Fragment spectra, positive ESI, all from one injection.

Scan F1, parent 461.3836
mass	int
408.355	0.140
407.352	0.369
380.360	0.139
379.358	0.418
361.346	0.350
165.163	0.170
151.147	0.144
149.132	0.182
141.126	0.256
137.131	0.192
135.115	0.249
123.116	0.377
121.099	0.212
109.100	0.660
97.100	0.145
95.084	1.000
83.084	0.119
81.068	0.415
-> C26H53O6+; most likely C26H52O6 as [M+H]+. No structure assigned. A better scan would help confirm this. Retention 294 s.
Assigned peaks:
  81.068 C6H9+
  95.084 C7H11+
  97.100 C7H13+
  109.100 C8H13+
  121.099 C9H13+
  123.116 C9H15+
  135.115 C10H15+
  137.131 C10H17+
  141.126 C9H17O+
  149.132 C11H17+
  151.147 C11H19+
  165.163 C12H21+

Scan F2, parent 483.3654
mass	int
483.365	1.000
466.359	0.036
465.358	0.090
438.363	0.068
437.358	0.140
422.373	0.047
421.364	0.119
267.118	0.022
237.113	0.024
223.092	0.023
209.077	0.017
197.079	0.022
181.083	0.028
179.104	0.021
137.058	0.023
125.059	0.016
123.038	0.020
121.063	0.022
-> Precursor loses CH2O2 to 437.358. Small ions: 125.059 C7H9O2+. Retention 295 s.

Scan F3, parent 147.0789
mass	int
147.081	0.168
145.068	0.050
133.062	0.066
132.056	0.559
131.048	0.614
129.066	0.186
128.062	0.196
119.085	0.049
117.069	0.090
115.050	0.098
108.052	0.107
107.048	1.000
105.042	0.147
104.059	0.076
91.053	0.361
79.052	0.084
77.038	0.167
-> C10H11O+; most likely C10H10O as [M+H]+. No structure assigned. Retention 298 s.
Assigned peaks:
  77.038 C6H5+ (C4H6O lost)
  91.053 C7H7+ (C3H4O lost)
  107.048 C7H7O+ (C3H4 lost)
  117.069 C9H9+ (CH2O lost)
  131.048 C9H7O+ (CH4 lost)
  132.056 C9H8O+•

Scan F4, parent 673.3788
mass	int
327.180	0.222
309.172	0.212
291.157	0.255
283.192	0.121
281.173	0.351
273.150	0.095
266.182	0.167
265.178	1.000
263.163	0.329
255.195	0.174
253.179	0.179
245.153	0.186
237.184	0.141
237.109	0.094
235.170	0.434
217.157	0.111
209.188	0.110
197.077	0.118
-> Unassigned. Retention 300 s.

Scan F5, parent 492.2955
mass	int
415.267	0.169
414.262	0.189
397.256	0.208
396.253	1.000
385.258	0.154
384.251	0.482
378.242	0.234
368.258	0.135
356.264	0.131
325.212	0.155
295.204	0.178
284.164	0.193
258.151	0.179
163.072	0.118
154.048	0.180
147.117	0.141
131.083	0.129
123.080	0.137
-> Unknown. Retention 316 s.

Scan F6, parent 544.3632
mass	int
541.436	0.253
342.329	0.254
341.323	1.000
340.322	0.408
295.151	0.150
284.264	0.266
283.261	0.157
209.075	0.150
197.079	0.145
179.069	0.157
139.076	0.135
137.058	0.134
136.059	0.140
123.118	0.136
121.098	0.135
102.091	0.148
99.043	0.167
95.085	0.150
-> Small ions: 99.043 C5H7O2+, 95.085 C7H11+. Retention 317 s.

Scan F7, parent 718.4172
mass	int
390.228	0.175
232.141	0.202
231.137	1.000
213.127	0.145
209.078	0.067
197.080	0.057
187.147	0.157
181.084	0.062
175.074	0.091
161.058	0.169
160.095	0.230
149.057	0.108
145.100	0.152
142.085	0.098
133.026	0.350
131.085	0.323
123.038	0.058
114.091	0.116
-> Small ions: 145.100 C11H13+, 142.085 C7H12NO2+, 131.085 C10H11+, 114.091 C6H12NO+. Retention 327 s.

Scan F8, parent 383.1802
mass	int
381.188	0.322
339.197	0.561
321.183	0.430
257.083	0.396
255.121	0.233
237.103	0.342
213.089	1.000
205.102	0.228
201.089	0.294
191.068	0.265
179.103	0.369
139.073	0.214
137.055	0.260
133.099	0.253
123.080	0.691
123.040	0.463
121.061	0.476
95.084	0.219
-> Small ions: 95.084 C7H11+. Retention 336 s.

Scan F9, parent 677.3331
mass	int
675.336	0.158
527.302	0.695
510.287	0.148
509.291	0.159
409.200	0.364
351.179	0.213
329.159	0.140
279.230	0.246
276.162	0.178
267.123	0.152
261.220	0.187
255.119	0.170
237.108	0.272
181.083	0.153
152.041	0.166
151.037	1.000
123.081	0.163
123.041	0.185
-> Not annotated. Retention 337 s.

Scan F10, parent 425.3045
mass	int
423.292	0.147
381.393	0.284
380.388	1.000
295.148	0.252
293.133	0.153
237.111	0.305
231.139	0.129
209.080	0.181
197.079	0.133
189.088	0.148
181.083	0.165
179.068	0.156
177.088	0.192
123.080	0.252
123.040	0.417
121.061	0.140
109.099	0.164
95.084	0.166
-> Tentative composition C28H41O3+. Some main peaks are unassigned, so the spectrum may be mixed. Retention 361 s.

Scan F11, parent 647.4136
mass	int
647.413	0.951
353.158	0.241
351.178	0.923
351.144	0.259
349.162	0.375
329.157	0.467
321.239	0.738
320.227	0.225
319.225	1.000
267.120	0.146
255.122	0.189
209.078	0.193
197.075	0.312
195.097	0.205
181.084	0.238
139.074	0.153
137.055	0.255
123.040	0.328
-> Unassigned. Retention 361 s.

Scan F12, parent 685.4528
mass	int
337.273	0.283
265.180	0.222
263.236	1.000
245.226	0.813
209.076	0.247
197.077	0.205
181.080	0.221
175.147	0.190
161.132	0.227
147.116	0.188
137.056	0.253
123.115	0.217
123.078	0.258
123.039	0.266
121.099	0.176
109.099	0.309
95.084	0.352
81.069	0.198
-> Small ions: 123.115 C9H15+, 121.099 C9H13+, 95.084 C7H11+, 81.069 C6H9+. Retention 368 s.

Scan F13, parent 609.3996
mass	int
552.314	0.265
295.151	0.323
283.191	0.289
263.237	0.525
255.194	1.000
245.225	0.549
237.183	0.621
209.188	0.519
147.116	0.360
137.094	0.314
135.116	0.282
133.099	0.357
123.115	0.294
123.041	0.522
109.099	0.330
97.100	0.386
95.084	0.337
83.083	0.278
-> Tentative composition C34H57O9+. Retention 369 s.
Assigned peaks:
  97.100 C7H13+
  109.099 C8H13+
  123.115 C9H15+
  133.099 C10H13+
  135.116 C10H15+
  147.116 C11H15+
  209.188 C14H25O+
  237.183 C15H25O2+
  255.194 C15H27O3+
  295.151 C16H23O5+

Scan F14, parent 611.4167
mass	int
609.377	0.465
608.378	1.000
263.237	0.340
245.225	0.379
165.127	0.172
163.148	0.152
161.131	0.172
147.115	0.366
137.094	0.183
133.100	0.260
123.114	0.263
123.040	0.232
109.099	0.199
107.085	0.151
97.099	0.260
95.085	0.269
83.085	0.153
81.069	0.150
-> Small ions: 161.131 C12H17+, 147.115 C11H15+, 133.100 C10H13+, 107.085 C8H11+, 95.085 C7H11+, 83.085 C6H11+, 81.069 C6H9+. Retention 370 s.

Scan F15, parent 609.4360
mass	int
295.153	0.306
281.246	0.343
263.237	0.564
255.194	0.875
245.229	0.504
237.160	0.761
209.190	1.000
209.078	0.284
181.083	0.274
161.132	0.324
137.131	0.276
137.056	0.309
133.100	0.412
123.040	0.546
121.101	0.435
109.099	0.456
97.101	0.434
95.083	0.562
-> Small ions: 137.131 C10H17+, 133.100 C10H13+, 121.101 C9H13+, 97.101 C7H13+. Retention 374 s.

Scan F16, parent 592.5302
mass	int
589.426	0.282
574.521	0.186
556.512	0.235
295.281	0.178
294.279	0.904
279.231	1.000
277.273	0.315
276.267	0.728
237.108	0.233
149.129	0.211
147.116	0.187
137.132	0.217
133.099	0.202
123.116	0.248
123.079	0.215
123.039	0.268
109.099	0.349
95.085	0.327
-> Tentative composition C37H70NO4+. Retention 390 s.

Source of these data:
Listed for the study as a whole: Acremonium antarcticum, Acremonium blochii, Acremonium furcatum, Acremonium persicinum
Instrument: impact HD
Preparation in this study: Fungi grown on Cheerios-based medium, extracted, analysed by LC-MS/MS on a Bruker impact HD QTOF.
Medium: Cheerios-based medium
Method: LC-MS/MS, Bruker impact HD
Project: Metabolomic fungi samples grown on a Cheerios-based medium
Keywords: Metabolomic, fungi, Microbes, Cheerios
